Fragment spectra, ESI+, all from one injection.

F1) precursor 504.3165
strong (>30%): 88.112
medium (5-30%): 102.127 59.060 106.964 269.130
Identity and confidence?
Fragments with one fitting formula: 88.112 C5H14N+, 59.060 C2H7N2+. The spectrum may be mixed. Elutes at 18.9 min. CE 30.

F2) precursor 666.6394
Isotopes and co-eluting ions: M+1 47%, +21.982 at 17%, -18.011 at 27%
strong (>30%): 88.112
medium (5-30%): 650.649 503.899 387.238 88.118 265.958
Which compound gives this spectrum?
Tentative composition C42H84NO4+. Elutes at 18.8 min. CE 30.

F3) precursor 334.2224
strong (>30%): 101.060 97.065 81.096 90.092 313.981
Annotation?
Tentative composition C16H32NO6+. The spectrum may be mixed. Elutes at 18.9 min. CE 30.
Annotated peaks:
- 90.092 C4H12NO+
- 97.065 C6H9O+
- 101.060 C5H9O2+

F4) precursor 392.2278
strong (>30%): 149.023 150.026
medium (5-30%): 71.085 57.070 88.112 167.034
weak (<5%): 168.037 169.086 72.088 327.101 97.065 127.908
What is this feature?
Tentative composition C18H34NO8+. Another ion of the same compound would help confirm this. The spectrum may be mixed. Elutes at 18.9 min. CE 30.
Annotated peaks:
- 57.070 C4H9+
- 71.085 C5H11+
- 88.112 C5H14N+
- 149.023 C8H5O3+
- 167.034 C8H7O4+

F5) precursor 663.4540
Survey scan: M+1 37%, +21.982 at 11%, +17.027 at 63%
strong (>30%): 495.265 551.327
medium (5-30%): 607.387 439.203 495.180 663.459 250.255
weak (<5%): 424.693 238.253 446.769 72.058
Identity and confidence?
Likely Tris(2,4-di-tert-butylphenyl)phosphate, CC(C)(C)c1ccc(OP(=O)(Oc2ccc(C(C)(C)C)cc2C(C)(C)C)Oc2ccc(C(C)(C)C)cc2C(C)(C)C)c(C(C)(C)C)c1 (C42H63O4P, [M+H]+). Elutes at 18.8 min. CE 30.
Annotated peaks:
- 439.203 C26H32O4P+
- 495.265 C30H40O4P+
- 551.327 C34H48O4P+
- 663.459 precursor
Structure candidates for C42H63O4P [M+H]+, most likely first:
- Tris(2,4-di-tert-butylphenyl)phosphate, CC(C)(C)c1ccc(OP(=O)(Oc2ccc(C(C)(C)C)cc2C(C)(C)C)Oc2ccc(C(C)(C)C)cc2C(C)(C)C)c(C(C)(C)C)c1 0.79
- tris(3,5-ditert-butylphenyl) phosphate, CC(C)(C)c1cc(OP(=O)(Oc2cc(C(C)(C)C)cc(C(C)(C)C)c2)Oc2cc(C(C)(C)C)cc(C(C)(C)C)c2)cc(C(C)(C)C)c1 0.04
- not listed 0.17

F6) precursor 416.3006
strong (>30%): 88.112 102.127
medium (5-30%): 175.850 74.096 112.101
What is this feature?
Candidate ion formulas, none certain: C22H42NO6+ 0.82. The first would be C22H41NO6 as [M+H]+. Assuming C22H42NO6+: peaks explained: 102.127 C6H16N+, 88.112 C5H14N+, 74.096 C4H12N+. The spectrum may be mixed. Elutes at 18.8 min. CE 30.

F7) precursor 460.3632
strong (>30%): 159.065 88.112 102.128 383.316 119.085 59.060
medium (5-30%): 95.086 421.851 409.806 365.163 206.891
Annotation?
Tentative composition C25H50NO6+. The spectrum may be mixed. Elutes at 18.9 min. CE 30.
Annotated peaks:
- 95.086 C7H11+
- 119.085 C9H11+
- 159.065 C7H11O4+
- 383.316 C23H43O4+ loss of C2H7NO2

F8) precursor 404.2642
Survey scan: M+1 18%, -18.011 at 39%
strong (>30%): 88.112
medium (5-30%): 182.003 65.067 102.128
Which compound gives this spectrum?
Tentative composition C20H38NO7+. A better scan would help confirm this. Elutes at 18.9 min. CE 30.
Annotated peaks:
- 88.112 C5H14N+
- 102.128 C6H16N+

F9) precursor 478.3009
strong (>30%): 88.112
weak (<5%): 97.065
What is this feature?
Candidate ion formulas, none certain: C23H44NO9+ 0.87. Fragments with one fitting formula: 88.112 C5H14N+. The spectrum may be mixed. Elutes at 18.9 min. CE 30.

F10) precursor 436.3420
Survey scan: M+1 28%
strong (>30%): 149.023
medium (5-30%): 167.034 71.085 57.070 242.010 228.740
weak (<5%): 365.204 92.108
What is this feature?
Ion C26H46NO4+, likely [M+NH4]+ of C26H42O4; structure open. Elutes at 18.9 min. CE 30.
Annotated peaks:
- 57.070 C4H9+
- 71.085 C5H11+
- 149.023 C8H5O3+
- 167.034 C8H7O4+
Structure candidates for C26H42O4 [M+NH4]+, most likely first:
- Dinonyl phthalate, CCCCCCCCCOC(=O)c1ccccc1C(=O)OCCCCCCCCC 0.11
- Octyl decyl phthalate, CCCCCCCCCCOC(=O)c1ccccc1C(=O)OCCCCCCCC 0.05
- 1-O-heptyl 2-O-undecyl benzene-1,2-dicarboxylate, CCCCCCCCCCCOC(=O)c1ccccc1C(=O)OCCCCCCC 0.04
- bis(2-ethylheptyl) benzene-1,2-dicarboxylate, CCCCCC(CC)COC(=O)c1ccccc1C(=O)OCC(CC)CCCCC 0.03
- not listed 0.77

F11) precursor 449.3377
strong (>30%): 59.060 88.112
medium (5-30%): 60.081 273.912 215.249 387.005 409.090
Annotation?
Tentative composition C26H45N2O4+. A better scan would help confirm this. The spectrum may be mixed. Elutes at 18.9 min. CE 30.
Annotated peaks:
- 59.060 C2H7N2+
- 60.081 C3H10N+
- 88.112 C5H14N+
- 215.249 C13H31N2+

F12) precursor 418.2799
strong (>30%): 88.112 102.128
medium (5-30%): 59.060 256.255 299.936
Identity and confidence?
Tentative composition C21H40NO7+. A better scan would help confirm this. The spectrum may be mixed. Elutes at 18.9 min. CE 30.
Annotated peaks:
- 88.112 C5H14N+
- 102.128 C6H16N+

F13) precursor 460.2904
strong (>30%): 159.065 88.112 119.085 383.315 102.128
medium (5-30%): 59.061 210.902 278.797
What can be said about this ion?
Candidate ion formulas, none certain: C23H42NO8+ 0.79. Assuming C23H42NO8+: main product ions: 159.065 C7H11O4+, 119.085 C9H11+. The spectrum may be mixed. Elutes at 18.8 min. CE 30.

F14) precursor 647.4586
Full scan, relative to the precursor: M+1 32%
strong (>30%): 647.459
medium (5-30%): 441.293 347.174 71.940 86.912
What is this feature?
Tentative composition C42H64O3P+. A better scan would help confirm this. Elutes at 18.9 min. CE 30.

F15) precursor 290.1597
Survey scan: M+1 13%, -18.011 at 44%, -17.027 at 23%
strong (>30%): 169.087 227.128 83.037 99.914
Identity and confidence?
Tentative composition C13H24NO6+. A better scan would help confirm this. Elutes at 18.9 min. CE 30.

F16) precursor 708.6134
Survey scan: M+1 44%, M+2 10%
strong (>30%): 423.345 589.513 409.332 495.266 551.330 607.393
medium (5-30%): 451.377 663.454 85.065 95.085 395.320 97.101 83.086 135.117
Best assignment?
Composition C43H82NO6+; not identified further. A better scan would help confirm this. Elutes at 18.9 min. CE 30.

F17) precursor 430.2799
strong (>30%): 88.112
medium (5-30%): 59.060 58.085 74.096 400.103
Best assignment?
Fragments with one fitting formula: 88.112 C5H14N+, 74.096 C4H12N+, 59.060 C2H7N2+. The spectrum may be mixed. Elutes at 18.9 min. CE 30.

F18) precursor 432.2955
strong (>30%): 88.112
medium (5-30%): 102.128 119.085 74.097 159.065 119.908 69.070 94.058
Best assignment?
Tentative composition C22H42NO7+. The spectrum may be mixed. Elutes at 18.9 min. CE 30.
Annotated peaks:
- 69.070 C5H9+
- 74.097 C4H12N+
- 88.112 C5H14N+
- 102.128 C6H16N+
- 119.085 C9H11+
- 159.065 C7H11O4+
Structure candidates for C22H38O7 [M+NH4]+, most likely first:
- Ascorbyl palmitate, CCCCCCCCCCCCCCCC(=O)OCC(O)C1OC(=O)C(O)=C1O 0.14
- not listed 0.86

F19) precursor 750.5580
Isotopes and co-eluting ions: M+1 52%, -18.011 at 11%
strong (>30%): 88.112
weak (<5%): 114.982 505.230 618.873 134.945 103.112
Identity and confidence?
Candidate ion formulas, none certain: C47H77NO4P+ 0.28. Fragments with one fitting formula: 88.112 C5H14N+. Elutes at 18.9 min. CE 30.

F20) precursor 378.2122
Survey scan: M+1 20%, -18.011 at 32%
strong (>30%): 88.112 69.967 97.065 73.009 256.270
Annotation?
Composition C17H32NO8+; not identified further. A better scan would help confirm this. Much of the strong signal is not assigned to this ion. Elutes at 18.9 min. CE 30.

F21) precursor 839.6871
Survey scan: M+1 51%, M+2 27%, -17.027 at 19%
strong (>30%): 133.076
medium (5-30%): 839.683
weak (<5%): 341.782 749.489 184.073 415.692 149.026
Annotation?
Tentative composition C52H91N2O6+. Another ion of the same compound would help confirm this. Elutes at 18.9 min. CE 30.
Annotated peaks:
- 133.076 C8H9N2+
- 839.683 precursor

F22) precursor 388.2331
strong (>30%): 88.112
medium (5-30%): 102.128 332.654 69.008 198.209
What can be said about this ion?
Tentative composition C19H34NO7+. A better scan would help confirm this. The spectrum may be mixed. Elutes at 18.8 min. CE 30.
Annotated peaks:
- 88.112 C5H14N+
- 102.128 C6H16N+

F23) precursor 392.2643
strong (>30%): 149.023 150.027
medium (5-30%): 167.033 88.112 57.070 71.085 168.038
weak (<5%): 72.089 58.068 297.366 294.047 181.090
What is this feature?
Tentative composition C19H38NO7+. Another ion of the same compound would help confirm this. The spectrum may be mixed. Elutes at 18.9 min. CE 30.
Annotated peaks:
- 57.070 C4H9+
- 71.085 C5H11+
- 88.112 C5H14N+
- 149.023 C8H5O3+
- 167.033 C8H7O4+

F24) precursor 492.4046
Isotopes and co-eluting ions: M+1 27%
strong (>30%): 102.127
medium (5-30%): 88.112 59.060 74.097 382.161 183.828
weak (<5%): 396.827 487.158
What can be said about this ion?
Tentative composition C30H54NO4+. Elutes at 18.9 min. CE 30.
Annotated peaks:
- 74.097 C4H12N+
- 88.112 C5H14N+
- 102.127 C6H16N+

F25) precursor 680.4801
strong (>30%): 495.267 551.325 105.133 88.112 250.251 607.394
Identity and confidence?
Composition C42H67NO4P+; not identified further. Another ion of the same compound would help confirm this. The spectrum may be mixed. Elutes at 18.9 min. CE 30.

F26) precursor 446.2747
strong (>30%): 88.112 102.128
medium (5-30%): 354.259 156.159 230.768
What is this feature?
Fragments with one fitting formula: 102.128 C6H16N+, 88.112 C5H14N+. The spectrum may be mixed. Elutes at 18.9 min. CE 30.

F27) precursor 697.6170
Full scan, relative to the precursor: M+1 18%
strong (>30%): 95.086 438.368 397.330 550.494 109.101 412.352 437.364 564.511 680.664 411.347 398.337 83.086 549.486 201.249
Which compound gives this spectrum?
Tentative composition C42H82NO6+. Elutes at 18.9 min. CE 30.

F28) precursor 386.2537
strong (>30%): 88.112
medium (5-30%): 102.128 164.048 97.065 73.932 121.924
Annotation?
Tentative composition C20H36NO6+. A better scan would help confirm this. The spectrum may be mixed. Elutes at 18.9 min. CE 30.
Annotated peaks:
- 88.112 C5H14N+
- 97.065 C6H9O+
- 102.128 C6H16N+

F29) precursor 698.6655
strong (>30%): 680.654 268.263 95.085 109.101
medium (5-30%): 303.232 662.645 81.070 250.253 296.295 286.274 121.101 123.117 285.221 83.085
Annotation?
Likely the lipid Cer 43:0;O4 (C43H87NO5, [M+H]+). The spectrum may be mixed. Elutes at 18.9 min. CE 30.
Annotated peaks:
- 81.070 C6H9+
- 83.085 C6H11+
- 95.085 C7H11+
- 109.101 C8H13+
- 121.101 C9H13+
- 123.117 C9H15+
- 250.253 C17H32N+
- 268.263 C17H34NO+
- 285.221 C20H29O+
- 286.274 C17H36NO2+
- 296.295 C19H38NO+
- 303.232 C20H31O2+
- 662.645 C43H84NO3+ loss of 2 H2O
- 680.654 C43H86NO4+ loss of H2O

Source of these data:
Organism or sample type: Caenorhabditis elegans
Acquired on: Thermo Orbitrap ID-X Tribrid
Study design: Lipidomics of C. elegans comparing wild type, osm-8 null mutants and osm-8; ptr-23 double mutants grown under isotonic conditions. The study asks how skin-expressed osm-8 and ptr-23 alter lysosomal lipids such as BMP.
Sample: medium: NGM plates with OP50, 51 mM NaCl; method: positive mode lipidomics, C18; material: whole worms (day 1 adults); time: day 1 adult; genotype: osm-8(dr170) ptr-23(dr180) double mutant
Title: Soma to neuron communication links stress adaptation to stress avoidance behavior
